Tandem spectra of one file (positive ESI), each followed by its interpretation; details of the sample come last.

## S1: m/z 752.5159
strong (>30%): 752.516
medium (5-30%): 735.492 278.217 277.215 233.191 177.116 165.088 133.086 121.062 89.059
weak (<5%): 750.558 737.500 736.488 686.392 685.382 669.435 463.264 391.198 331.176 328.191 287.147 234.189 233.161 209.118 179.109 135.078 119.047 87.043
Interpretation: Likely formula C38H70O13 ([M+NH4]+, ion C38H74NO13+). Retention time: 726 s.
Ranked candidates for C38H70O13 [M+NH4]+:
- CC(C)(C)CC(C)(C)c1ccc(OCCOCCOCCOCCOCCOCCOCCOCCOCCOCCOCCOCCO)cc1: 0.51
- CCCCCCCCc1ccc(OCCOCCOCCOCCOCCOCCOCCOCCOCCOCCOCCOCCO)cc1: 0.15
- something else: 0.34
Peak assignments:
- 87.043: C4H7O2+
- 89.059: C4H9O2+
- 133.086: C6H13O3+
- 209.118: C12H17O3+
- 277.215: C18H29O2+
- 287.147: C14H23O6+
- 328.191: C20H26NO3+
- 331.176: C16H27O7+
- 669.435: C33H65O13+ (C5H9N lost)
- 735.492: C38H71O13+ (NH3 lost)
- 736.488: C37H70NO13+ (CH4 lost)
- 752.516: precursor

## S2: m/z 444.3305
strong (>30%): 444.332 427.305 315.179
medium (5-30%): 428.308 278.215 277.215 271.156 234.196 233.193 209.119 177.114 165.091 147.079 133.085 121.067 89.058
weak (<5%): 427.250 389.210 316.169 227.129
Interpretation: [M+NH4]+ of C24H42O6, probably CC(C)(C)CC(C)(C)c1ccc(OCCOCCOCCOCCOCCO)cc1. Class: Benzene and substituted derivatives. Retention time: 723 s.
Ranked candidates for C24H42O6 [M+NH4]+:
- CC(C)(C)CC(C)(C)c1ccc(OCCOCCOCCOCCOCCO)cc1: 0.73
- CCCCCC(C)(C)c1ccc(OCCOCCOCCOCCOCCO)cc1: 0.05
- something else: 0.22
Peak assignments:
- 147.079: C10H11O+
- 165.091: C10H13O2+
- 315.179: C16H27O6+ (piece *c1ccc(OCCOCCOCCOCCOCCO)cc1)
- 427.305: C24H43O6+ (NH3 lost)
- 444.332: precursor

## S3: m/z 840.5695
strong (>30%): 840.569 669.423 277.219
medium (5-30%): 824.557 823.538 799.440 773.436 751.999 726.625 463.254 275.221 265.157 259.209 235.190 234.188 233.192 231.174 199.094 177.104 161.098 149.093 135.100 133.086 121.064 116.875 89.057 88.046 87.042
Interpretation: Composition C42H82NO15+; not identified further. This scan alone may not settle the call. Retention time: 727 s.
Peak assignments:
- 87.042: C4H7O2+
- 121.064: C8H9O+
- 133.086: C6H13O3+
- 135.100: C6H15O3+
- 199.094: C10H15O4+
- 231.174: C16H23O+
- 235.190: C12H27O4+
- 265.157: C19H21O+
- 275.221: C15H31O4+
- 463.254: C22H39O10+
- 823.538: C42H79O15+ (NH3 lost)
- 840.569: precursor

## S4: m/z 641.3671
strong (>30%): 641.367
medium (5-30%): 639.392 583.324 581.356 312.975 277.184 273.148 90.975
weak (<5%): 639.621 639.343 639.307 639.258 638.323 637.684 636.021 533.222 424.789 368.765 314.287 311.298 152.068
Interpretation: Ion formula probably C32H58KO10+. Another ion of the same compound would help confirm this. Retention time: 721 s.

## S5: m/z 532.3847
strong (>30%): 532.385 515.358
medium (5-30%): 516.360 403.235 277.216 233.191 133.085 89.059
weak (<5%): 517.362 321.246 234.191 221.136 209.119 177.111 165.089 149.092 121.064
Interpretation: [M+NH4]+ of C28H50O8, probably CC(C)(C)CC(C)(C)c1ccc(OCCOCCOCCOCCOCCOCCOCCO)cc1. Class: Benzene and substituted derivatives. Retention time: 719 s.
Ranked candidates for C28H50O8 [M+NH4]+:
- CC(C)(C)CC(C)(C)c1ccc(OCCOCCOCCOCCOCCOCCOCCO)cc1: 0.76
- CCCCCC(C)(C)c1ccc(OCCOCCOCCOCCOCCOCCOCCO)cc1: 0.04
- something else: 0.20
Peak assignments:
- 121.064: C8H9O+
- 165.089: C10H13O2+
- 277.216: C18H29O2+ (piece *CCOCCOc1ccc(C(C)(C)CC(C)(C)C)cc1)
- 403.235: C20H35O8+ (piece *c1ccc(OCCOCCOCCOCCOCCOCCOCCO)cc1)
- 515.358: C28H51O8+ (NH3 lost)
- 532.385: precursor

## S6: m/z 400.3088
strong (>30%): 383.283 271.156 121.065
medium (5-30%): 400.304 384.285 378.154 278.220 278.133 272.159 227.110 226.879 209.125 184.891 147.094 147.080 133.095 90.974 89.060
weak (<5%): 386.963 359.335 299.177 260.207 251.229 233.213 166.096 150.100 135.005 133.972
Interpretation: Ion formula probably C22H42NO5+. This scan alone may not settle the call. Retention time: 719 s.
Peak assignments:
- 121.065: C8H9O+
- 147.080: C10H11O+
- 271.156: C14H23O5+
- 400.304: precursor

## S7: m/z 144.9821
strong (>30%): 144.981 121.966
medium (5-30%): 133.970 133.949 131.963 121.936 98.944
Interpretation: Likely inorganic or metal-containing ion. Retention time: 731 s.

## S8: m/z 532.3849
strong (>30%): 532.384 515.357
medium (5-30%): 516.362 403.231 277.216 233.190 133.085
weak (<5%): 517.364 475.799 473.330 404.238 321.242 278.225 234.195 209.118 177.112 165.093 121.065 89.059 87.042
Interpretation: [M+NH4]+ of C28H50O8, probably CC(C)(C)CC(C)(C)c1ccc(OCCOCCOCCOCCOCCOCCOCCO)cc1. Class: Benzene and substituted derivatives. Retention time: 720 s.
Ranked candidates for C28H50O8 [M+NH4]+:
- CC(C)(C)CC(C)(C)c1ccc(OCCOCCOCCOCCOCCOCCOCCO)cc1: 0.76
- CCCCCC(C)(C)c1ccc(OCCOCCOCCOCCOCCOCCOCCO)cc1: 0.04
- something else: 0.20
Peak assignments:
- 121.065: C8H9O+
- 277.216: C18H29O2+ (piece *CCOCCOc1ccc(C(C)(C)CC(C)(C)C)cc1)
- 403.231: C20H35O8+ (piece *c1ccc(OCCOCCOCCOCCOCCOCCOCCO)cc1)
- 515.357: C28H51O8+ (NH3 lost)
- 532.384: precursor

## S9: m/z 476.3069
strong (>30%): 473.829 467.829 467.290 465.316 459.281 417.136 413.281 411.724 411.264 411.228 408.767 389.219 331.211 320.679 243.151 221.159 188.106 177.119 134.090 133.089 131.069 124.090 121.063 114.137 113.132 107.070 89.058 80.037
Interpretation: Ion formula probably C20H46NO11+. Some main peaks are unassigned, so the spectrum may be mixed. Retention time: 719 s.

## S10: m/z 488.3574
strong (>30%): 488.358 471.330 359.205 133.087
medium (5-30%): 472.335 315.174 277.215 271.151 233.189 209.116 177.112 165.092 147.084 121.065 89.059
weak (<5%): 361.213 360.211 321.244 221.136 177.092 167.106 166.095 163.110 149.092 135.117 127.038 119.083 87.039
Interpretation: [M+NH4]+ of C26H46O7, probably CC(C)(C)CC(C)(C)c1ccc(OCCOCCOCCOCCOCCOCCO)cc1. Class: Benzene and substituted derivatives. Retention time: 718 s.
Ranked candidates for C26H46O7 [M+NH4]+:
- CC(C)(C)CC(C)(C)c1ccc(OCCOCCOCCOCCOCCOCCO)cc1: 0.75
- something else: 0.25
Peak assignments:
- 121.065: C8H9O+
- 127.038: C6H7O3+
- 165.092: C10H13O2+
- 167.106: C10H15O2+
- 177.092: C11H13O2+
- 209.116: C12H17O3+
- 271.151: C14H23O5+
- 359.205: C18H31O7+ (piece *c1ccc(OCCOCCOCCOCCOCCOCCO)cc1)
- 471.330: C26H47O7+ (NH3 lost)
- 488.358: precursor

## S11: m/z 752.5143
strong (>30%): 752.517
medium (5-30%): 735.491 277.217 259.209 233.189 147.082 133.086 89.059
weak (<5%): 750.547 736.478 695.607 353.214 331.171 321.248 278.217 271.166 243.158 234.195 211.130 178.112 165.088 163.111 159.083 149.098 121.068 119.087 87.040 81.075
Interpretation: Ion formula probably C38H74NO13+. Retention time: 725 s.
Ranked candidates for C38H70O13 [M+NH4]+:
- CCCCCCCCc1ccc(OCCOCCOCCOCCOCCOCCOCCOCCOCCOCCOCCOCCO)cc1: 0.07
- CC(C)(C)CC(C)(C)c1ccc(OCCOCCOCCOCCOCCOCCOCCOCCOCCOCCOCCOCCO)cc1: 0.05
- something else: 0.88
Peak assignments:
- 89.059: C4H9O2+
- 133.086: C6H13O3+
- 163.111: C11H15O+
- 243.158: C13H23O4+
- 271.166: C18H23O2+
- 277.217: C18H29O2+
- 353.214: C16H33O8+
- 735.491: C38H71O13+ (NH3 lost)
- 736.478: C37H70NO13+ (CH4 lost)
- 752.517: precursor

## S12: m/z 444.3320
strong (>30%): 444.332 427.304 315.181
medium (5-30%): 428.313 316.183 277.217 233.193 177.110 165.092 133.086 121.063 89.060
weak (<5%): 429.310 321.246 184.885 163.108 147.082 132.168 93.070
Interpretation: [M+NH4]+ of C24H42O6, probably CC(C)(C)CC(C)(C)c1ccc(OCCOCCOCCOCCOCCO)cc1. Class: Benzene and substituted derivatives. Retention time: 726 s.
Ranked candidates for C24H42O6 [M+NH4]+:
- CC(C)(C)CC(C)(C)c1ccc(OCCOCCOCCOCCOCCO)cc1: 0.73
- CCCCCC(C)(C)c1ccc(OCCOCCOCCOCCOCCO)cc1: 0.05
- something else: 0.22
Peak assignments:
- 121.063: C8H9O+
- 315.181: C16H27O6+ (piece *c1ccc(OCCOCCOCCOCCOCCO)cc1)
- 427.304: C24H43O6+ (NH3 lost)
- 444.332: precursor

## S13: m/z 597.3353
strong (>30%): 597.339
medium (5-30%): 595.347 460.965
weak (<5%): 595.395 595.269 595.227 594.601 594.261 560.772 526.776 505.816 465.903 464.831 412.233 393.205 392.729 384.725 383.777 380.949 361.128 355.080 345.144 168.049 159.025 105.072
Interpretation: Composition C30H54KO9+; not identified further. Another ion of the same compound would help confirm this. Retention time: 722 s.

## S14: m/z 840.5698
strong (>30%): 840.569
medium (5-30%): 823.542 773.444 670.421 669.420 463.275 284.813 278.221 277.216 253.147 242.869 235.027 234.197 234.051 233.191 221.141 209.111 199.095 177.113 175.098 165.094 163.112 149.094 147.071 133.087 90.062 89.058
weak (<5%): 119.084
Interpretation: Composition C42H82NO15+; not identified further. This scan alone may not settle the call. Retention time: 728 s.
Peak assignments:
- 89.058: C4H9O2+
- 119.084: C9H11+
- 133.087: C6H13O3+
- 149.094: C10H13O+
- 163.112: C11H15O+
- 177.113: C8H17O4+
- 199.095: C10H15O4+
- 235.027: C4H11O11+
- 277.216: C18H29O2+
- 823.542: C42H79O15+ (NH3 lost)
- 840.569: precursor

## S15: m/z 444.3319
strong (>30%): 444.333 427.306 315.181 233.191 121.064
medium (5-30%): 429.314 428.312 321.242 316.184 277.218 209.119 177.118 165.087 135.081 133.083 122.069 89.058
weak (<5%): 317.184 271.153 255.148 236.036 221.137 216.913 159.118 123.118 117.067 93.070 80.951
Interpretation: Ion formula probably C24H46NO6+. Retention time: 725 s.
Peak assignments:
- 121.064: C8H9O+
- 135.081: C9H11O+
- 271.153: C14H23O5+
- 315.181: C16H27O6+
- 427.306: C24H43O6+ (NH3 lost)
- 444.333: precursor

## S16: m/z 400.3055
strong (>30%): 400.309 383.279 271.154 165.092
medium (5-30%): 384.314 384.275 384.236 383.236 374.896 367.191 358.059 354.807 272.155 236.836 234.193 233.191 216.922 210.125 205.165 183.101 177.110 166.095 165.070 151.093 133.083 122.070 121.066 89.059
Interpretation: Ion formula probably C22H42NO5+. Retention time: 718 s.
Peak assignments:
- 121.066: C8H9O+
- 165.070: C13H9+
- 165.092: C10H13O2+
- 183.101: C10H15O3+
- 271.154: C14H23O5+
- 383.279: C22H39O5+ (NH3 lost)
- 384.275: C21H38NO5+ (CH4 lost)
- 400.309: precursor

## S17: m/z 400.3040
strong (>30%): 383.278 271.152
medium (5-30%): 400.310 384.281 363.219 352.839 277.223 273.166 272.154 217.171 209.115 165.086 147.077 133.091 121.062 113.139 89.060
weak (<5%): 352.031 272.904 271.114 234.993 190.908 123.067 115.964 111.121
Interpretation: Composition C22H42NO5+; not identified further. This scan alone may not settle the call. Retention time: 720 s.
Peak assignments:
- 209.115: C12H17O3+
- 271.152: C14H23O5+
- 383.278: C22H39O5+ (NH3 lost)

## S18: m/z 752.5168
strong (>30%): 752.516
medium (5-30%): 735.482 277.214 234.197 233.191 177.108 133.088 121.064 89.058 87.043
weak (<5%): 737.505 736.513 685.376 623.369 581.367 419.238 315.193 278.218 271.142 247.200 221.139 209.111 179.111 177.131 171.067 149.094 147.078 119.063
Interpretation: Ion formula probably C38H74NO13+. Retention time: 722 s.
Peak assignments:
- 87.043: C4H7O2+
- 121.064: C8H9O+
- 221.139: C10H21O5+
- 277.214: C18H29O2+
- 315.193: C20H27O3+
- 735.482: C38H71O13+ (NH3 lost)
- 752.516: precursor

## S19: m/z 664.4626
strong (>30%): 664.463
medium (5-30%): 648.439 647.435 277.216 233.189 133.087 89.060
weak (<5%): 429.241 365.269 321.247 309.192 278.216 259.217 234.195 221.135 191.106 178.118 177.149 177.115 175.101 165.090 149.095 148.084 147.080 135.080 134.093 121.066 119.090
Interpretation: Tentatively Oxtoxynol-10, CC(C)(C)CC(C)(C)c1ccc(OCCOCCOCCOCCOCCOCCOCCOCCOCCOCCO)cc1 (C34H62O11, [M+NH4]+). Class: Benzene and substituted derivatives. Retention time: 718 s.
Ranked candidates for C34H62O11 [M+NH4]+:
- Oxtoxynol-10, CC(C)(C)CC(C)(C)c1ccc(OCCOCCOCCOCCOCCOCCOCCOCCOCCOCCO)cc1: 0.58
- CCCCCCCCc1ccc(OCCOCCOCCOCCOCCOCCOCCOCCOCCOCCO)cc1: 0.10
- CCCCCC(C)(C)c1ccc(OCCOCCOCCOCCOCCOCCOCCOCCOCCOCCO)cc1: 0.04
- something else: 0.28
Peak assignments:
- 89.060: C4H9O2+
- 133.087: C6H13O3+
- 135.080: C9H11O+
- 147.080: C10H11O+
- 149.095: C10H13O+
- 165.090: C10H13O2+
- 177.149: C9H21O3+
- 191.106: C12H15O2+
- 277.216: C18H29O2+
- 365.269: C22H37O4+
- 647.435: C34H63O11+ (NH3 lost)
- 664.463: precursor

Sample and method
Organism or sample type: Citrus sinensis
Acquired on: maXis 4G
Extract: ethanol (100%)
Material: leaf
Dataset: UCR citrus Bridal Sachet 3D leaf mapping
Tags: citrus, orange, HLB, greening, leaf
